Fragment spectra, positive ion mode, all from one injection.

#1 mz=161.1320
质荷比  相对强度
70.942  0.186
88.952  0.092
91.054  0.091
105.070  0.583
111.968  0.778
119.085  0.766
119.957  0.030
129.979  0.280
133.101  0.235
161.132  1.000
The ion is C12H17+. Confidence 1.00. tR 427 s.
Fragment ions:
  161.132: C12H17+ precursor
  133.101: C10H13+ (C2H4 lost)
  119.085: C9H11+ (C3H6 lost)
  105.070: C8H9+ (C4H8 lost)
  91.054: C7H7+ (C5H10 lost)
Candidates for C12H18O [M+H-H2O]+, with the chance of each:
  CC1(C)C2CC=C(C3(O)CC3)C1C2 0.06
  2-ethenyl-6-ethylidenebicyclo[2.2.2]octan-2-ol, C=CC1(O)CC2CCC1C(=CC)C2 0.06
  none of these 0.88

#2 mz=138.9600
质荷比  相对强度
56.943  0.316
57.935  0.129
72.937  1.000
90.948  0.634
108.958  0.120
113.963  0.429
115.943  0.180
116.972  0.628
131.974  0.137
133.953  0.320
Likely inorganic or metal-containing ion. Confidence 0.80. tR 719 s.

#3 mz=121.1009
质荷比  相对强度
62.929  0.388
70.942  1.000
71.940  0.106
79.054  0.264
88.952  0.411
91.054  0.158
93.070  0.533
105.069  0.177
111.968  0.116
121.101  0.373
The ion is C9H13+. Some main peaks are unassigned, so the spectrum may be mixed. tR 382 s.

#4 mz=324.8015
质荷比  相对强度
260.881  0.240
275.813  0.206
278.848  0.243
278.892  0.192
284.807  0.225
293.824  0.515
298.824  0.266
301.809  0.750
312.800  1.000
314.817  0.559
Likely inorganic or metal-containing ion. Confidence 0.65. tR 713 s.

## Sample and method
Organism: Mus musculus
Acquired on: Q Exactive
Study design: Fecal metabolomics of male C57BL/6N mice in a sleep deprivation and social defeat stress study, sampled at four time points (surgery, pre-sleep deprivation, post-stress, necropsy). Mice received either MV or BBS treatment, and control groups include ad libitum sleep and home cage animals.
Treatment: MV
Material: stool
Time: pre sleep deprivation
Latitude and longitude as deposited: 42.06 N, 87.67 W
Method: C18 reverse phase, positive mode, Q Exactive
Sleep: sleep deprivation
Extract: methanol-water (1:1)
Strain: C57BL/6N
Study: ONR Primary - Stool
MassIVE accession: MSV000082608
